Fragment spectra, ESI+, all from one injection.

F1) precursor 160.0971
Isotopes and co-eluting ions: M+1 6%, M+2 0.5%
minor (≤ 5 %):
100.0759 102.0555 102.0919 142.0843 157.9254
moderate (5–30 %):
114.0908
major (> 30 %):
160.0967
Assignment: Likely formula C7H13NO3 ([M+H]+, ion C7H14NO3+). This scan alone may not settle the call. Observed at 44 s. Collision energy 15.
Peak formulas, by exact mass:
100.0759 = C5H10NO+ loss of C2H4O2
102.0555 = C4H8NO2+ loss of C3H6O
102.0919 = C5H12NO+ loss of C2H2O2
114.0908 = C6H12NO+ loss of CH2O2
160.0967 = C7H14NO3+ (precursor)

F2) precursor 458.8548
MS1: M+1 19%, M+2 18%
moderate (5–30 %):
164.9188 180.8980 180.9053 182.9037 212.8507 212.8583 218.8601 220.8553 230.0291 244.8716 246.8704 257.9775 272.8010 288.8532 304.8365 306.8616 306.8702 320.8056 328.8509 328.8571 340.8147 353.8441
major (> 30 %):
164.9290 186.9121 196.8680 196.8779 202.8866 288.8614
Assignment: Likely inorganic or metal-containing ion. This scan alone may not settle the call. Observed at 40 s. Collision energy 15.

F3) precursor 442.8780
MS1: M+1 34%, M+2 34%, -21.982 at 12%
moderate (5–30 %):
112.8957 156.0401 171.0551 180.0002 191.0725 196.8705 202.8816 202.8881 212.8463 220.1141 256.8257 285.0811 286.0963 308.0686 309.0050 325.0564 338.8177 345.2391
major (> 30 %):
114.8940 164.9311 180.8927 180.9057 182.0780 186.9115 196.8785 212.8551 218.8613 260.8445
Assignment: Likely inorganic or metal-containing ion. This scan alone may not settle the call. Observed at 41 s. Collision energy 15.

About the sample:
Mass spectrometer: Waters SYNAPT G2-S
